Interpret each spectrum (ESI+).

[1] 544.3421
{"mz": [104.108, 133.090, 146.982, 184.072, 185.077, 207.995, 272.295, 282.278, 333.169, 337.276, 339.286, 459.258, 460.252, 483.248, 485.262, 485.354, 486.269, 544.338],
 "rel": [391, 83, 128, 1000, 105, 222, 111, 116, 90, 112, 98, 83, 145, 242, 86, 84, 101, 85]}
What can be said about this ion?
Tentatively the lipid LPC 20:4 (C28H50NO7P, [M+H]+). Estimated probability 0.57. RT 366 s.
Peak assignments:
- 104.108 C5H14NO+
- 184.072 C5H15NO4P+
- 272.295 C17H38NO+
- 282.278 C18H36NO+
- 544.338 precursor

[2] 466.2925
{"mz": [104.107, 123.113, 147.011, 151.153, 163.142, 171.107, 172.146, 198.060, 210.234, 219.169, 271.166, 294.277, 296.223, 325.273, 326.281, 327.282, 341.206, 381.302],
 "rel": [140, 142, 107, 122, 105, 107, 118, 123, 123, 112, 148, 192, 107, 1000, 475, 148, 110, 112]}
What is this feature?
Ion formula probably C22H45NO7P+. Class: Glycerophospholipids. Estimated probability 0.81. RT 368 s.
Peak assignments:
- 104.107 C5H14NO+
- 271.166 C11H28O5P+ (loss of C11H17NO2)
- 296.223 C17H30NO3+ (loss of C5H15O4P)
- 325.273 C20H37O3+ (loss of C2H8NO4P)
- 341.206 C15H34O6P+ (loss of C7H11NO)

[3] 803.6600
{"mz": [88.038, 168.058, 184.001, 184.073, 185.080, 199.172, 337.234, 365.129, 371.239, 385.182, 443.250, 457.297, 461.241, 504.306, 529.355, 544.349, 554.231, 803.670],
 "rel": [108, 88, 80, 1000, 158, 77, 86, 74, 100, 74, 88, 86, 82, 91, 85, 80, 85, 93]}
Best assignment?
Tentatively the lipid SM 40:0;O4 (C45H93N2O8P, [M+H-H2O]+). A better scan would help confirm this. Estimated probability 0.69. RT 388 s.
Peak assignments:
- 184.001 C3H7NO6P+
- 184.073 C5H15NO4P+
- 185.080 C9H13O4+
- 803.670 precursor

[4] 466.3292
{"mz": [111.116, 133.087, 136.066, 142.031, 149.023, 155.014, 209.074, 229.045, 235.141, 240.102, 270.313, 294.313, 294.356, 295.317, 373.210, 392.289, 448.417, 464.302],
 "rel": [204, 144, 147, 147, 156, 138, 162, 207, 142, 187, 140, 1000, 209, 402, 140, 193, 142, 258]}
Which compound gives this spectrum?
Composition C23H49NO6P+; not identified further. A better scan would help confirm this. RT 411 s.

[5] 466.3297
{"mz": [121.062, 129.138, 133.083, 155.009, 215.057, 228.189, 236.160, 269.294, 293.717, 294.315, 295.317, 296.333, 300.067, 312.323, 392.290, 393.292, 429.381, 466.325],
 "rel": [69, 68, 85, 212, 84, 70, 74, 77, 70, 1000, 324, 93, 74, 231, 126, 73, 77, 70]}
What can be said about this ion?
Probably LPE O-18:1, C23H48NO6P, as [M+H]+. Estimated probability 0.74. RT 425 s.
Peak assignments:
- 294.315 C20H40N+ (loss of C3H9O6P)
- 296.333 C20H42N+ (loss of C3H7O6P)
- 392.290 C20H43NO4P+ (loss of C3H6O2)
- 466.325 precursor

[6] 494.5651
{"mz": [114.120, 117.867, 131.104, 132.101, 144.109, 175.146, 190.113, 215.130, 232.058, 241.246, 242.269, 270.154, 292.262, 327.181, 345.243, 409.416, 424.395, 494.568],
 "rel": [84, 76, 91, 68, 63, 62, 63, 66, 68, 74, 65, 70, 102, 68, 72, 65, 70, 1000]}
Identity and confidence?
Ion formula probably C34H72N+. A better scan would help confirm this. RT 465 s.

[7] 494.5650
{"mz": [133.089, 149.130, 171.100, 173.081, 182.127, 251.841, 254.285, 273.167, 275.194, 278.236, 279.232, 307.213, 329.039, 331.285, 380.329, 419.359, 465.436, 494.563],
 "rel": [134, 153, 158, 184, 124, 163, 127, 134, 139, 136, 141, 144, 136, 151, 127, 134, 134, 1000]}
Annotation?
Ion formula probably C34H72N+. A better scan would help confirm this. Some main peaks are unassigned, so the spectrum may be mixed. RT 475 s.

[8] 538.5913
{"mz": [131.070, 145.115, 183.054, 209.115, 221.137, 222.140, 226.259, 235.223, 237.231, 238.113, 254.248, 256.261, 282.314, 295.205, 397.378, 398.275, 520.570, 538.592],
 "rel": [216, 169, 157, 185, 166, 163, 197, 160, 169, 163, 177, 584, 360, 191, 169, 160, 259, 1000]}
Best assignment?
Ion formula probably C36H76NO+. Some main peaks are unassigned, so the spectrum may be mixed. RT 514 s.

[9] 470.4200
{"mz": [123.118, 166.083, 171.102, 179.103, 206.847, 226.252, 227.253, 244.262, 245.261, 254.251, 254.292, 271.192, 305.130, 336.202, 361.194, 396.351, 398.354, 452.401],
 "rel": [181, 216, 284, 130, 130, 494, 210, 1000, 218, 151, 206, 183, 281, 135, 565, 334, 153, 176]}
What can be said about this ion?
Ion formula probably C28H56NO4+. Some main peaks are unassigned, so the spectrum may be mixed. RT 525 s.

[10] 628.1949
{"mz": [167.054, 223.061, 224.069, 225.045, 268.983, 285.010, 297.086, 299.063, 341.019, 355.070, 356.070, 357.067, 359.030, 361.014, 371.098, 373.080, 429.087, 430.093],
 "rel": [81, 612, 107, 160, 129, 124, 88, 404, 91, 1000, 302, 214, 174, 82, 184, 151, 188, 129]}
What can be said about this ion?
Reads as siloxane background ion. Estimated probability 0.95. RT 525 s.

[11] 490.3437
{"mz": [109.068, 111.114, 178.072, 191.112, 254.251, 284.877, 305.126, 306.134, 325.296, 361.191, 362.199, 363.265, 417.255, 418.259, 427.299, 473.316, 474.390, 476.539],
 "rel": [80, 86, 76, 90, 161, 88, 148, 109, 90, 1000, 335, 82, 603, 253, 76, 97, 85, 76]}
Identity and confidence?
Ion formula probably C31H44N3O2+. Estimated probability 0.88. RT 526 s.
Peak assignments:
- 306.134 C19H18N2O2+•
- 361.191 C23H25N2O2+ (loss of C8H19N)
- 362.199 C23H26N2O2+•
- 417.255 C27H33N2O2+ (loss of C4H11N)
- 473.316 C31H41N2O2+ (loss of NH3)

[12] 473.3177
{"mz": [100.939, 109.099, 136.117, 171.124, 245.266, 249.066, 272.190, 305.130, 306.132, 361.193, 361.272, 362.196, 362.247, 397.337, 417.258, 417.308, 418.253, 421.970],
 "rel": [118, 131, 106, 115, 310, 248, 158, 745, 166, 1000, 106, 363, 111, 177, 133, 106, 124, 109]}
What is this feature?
Ion formula probably C31H41N2O2+. Another ion of the same compound would help confirm this. RT 527 s.

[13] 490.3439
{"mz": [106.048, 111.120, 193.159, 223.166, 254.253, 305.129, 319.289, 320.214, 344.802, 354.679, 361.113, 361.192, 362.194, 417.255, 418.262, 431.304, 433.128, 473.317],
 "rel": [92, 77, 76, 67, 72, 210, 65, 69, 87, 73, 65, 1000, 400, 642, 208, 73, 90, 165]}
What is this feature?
Ion formula probably C31H44N3O2+. A better scan would help confirm this. Estimated probability 0.86. RT 529 s.
Peak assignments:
- 193.159 C13H21O+
- 305.129 C19H17N2O2+ (loss of C12H27N)
- 361.192 C23H25N2O2+ (loss of C8H19N)
- 417.255 C27H33N2O2+ (loss of C4H11N)
- 418.262 C27H34N2O2+•
- 431.304 C29H39N2O+ (loss of C2H5NO)
- 473.317 C31H41N2O2+ (loss of NH3)

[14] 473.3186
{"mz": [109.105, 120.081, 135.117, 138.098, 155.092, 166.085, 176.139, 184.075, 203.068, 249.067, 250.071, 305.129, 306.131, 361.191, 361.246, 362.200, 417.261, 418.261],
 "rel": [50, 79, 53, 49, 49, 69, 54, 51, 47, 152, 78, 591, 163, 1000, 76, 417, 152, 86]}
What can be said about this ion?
Likely formula C29H45O3P ([M+H]+, ion C29H46O3P+). Estimated probability 0.89. RT 539 s.
Candidates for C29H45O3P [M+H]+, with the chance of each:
- CC(C)(C)c1ccc(OP(C)(=O)Oc2ccc(C(C)(C)C)cc2C(C)(C)C)c(C(C)(C)C)c1: 0.25
- bis(2,4-ditert-butylphenyl) methyl phosphite, COP(Oc1ccc(C(C)(C)C)cc1C(C)(C)C)Oc1ccc(C(C)(C)C)cc1C(C)(C)C: 0.14
- Cc1cc(C(C)(C)C)c(OP(O)Oc2ccc(C(C)(C)C)cc2C(C)(C)C)c(C(C)(C)C)c1: 0.11
- something else: 0.50
Peak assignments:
- 135.117 C10H15+
- 249.067 C13H14O3P+
- 305.129 C17H22O3P+ (loss of C12H24)
- 361.191 C21H30O3P+ (loss of C8H16)
- 362.200 C21H31O3P+•

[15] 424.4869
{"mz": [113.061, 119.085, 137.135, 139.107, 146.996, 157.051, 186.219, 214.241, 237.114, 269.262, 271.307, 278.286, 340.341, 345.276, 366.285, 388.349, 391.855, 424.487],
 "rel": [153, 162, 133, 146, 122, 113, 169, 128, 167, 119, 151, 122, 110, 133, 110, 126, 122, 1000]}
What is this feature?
Ion formula probably C29H62N+. A better scan would help confirm this. Some main peaks are unassigned, so the spectrum may be mixed. RT 571 s.

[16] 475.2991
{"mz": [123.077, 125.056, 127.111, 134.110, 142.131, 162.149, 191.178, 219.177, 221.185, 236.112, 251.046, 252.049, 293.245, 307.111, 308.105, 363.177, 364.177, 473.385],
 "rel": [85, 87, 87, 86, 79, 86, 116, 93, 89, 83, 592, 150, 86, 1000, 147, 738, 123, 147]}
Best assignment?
Ion formula probably C28H44O4P+. A better scan would help confirm this. Estimated probability 0.79. RT 581 s.
Candidates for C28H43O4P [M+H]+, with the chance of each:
- CC(C)(C)CC(C)(C)c1ccc(OP(=O)(O)Oc2ccc(C(C)(C)CC(C)(C)C)cc2)cc1: 0.14
- bis(4-tert-butylphenyl) 2-ethylhexyl phosphate, CCCCC(CC)COP(=O)(Oc1ccc(C(C)(C)C)cc1)Oc1ccc(C(C)(C)C)cc1: 0.10
- bis(2,4-ditert-butylphenyl) hydrogen phosphate, CC(C)(C)c1ccc(OP(=O)(O)Oc2ccc(C(C)(C)C)cc2C(C)(C)C)c(C(C)(C)C)c1: 0.04
- something else: 0.72
Peak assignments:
- 127.111 C8H15O+
- 191.178 C14H23+
- 251.046 C12H12O4P+
- 307.111 C16H20O4P+ (loss of C12H24)

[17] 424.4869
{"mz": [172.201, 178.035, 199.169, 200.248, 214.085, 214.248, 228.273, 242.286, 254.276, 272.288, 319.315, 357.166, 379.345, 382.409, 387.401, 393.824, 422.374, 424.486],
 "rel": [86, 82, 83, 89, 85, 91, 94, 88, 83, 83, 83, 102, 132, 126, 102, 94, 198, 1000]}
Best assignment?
Ion formula probably C29H62N+. A better scan would help confirm this. RT 590 s.

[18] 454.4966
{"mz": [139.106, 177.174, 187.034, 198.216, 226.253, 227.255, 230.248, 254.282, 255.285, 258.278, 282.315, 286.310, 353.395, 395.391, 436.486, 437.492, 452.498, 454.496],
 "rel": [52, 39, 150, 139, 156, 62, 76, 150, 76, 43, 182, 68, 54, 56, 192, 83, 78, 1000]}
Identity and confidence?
Composition C30H64NO+; not identified further. A better scan would help confirm this. RT 595 s.

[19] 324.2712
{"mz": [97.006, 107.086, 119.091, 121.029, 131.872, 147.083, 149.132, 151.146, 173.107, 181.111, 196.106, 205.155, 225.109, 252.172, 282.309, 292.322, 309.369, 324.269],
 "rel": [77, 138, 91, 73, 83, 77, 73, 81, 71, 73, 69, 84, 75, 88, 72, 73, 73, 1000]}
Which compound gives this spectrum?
Small ions: 149.132 C11H17+, 107.086 C8H11+. RT 612 s.

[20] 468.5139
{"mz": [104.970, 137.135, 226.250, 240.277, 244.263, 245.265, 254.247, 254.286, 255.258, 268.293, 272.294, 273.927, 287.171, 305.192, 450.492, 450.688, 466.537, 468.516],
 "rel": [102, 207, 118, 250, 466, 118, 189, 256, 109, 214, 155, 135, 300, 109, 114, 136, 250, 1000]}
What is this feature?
Ion formula probably C31H66NO+. RT 621 s.

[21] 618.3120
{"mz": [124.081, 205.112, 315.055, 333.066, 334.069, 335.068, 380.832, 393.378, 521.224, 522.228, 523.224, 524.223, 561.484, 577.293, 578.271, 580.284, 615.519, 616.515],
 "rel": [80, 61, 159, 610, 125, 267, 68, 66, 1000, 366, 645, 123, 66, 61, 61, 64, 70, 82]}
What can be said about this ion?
Formula candidates: C29H48NO13+ (64% of fragment height). RT 629 s.

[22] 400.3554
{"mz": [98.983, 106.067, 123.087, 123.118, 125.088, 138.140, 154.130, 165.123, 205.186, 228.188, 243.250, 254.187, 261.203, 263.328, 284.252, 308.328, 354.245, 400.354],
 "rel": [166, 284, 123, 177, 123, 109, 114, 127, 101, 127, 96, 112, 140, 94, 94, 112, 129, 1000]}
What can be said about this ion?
Small ions: 165.123 C6H17N2O3+, 123.118 C9H15+. RT 630 s.

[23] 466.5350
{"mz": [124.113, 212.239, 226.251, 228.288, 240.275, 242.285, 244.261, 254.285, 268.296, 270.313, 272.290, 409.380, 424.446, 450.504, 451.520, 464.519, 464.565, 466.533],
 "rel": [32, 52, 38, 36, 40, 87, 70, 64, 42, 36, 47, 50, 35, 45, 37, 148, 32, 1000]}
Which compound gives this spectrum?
Ion formula probably C32H68N+. RT 646 s.

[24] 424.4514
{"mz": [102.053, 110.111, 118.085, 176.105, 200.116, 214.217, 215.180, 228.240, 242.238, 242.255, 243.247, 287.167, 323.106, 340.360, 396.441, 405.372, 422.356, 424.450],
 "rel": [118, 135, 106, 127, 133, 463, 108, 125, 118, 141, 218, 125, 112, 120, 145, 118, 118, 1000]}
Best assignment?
Ion formula probably C28H58NO+. RT 646 s.

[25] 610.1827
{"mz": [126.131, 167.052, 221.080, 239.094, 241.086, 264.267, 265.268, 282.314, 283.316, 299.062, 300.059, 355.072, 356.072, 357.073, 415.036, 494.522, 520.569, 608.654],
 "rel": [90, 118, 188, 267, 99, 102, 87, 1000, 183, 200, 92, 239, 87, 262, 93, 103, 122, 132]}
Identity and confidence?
Reads as siloxane background ion. A better scan would help confirm this. Estimated probability 0.91. RT 653 s.

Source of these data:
Species named by the depositors: Pseudomonas aeruginosa group
Acquired on: maXis
Setting: pH 7.5
Material: sputum culture in artificial CF medium
Health: cystic fibrosis
Dataset: WinCF pH Experiments
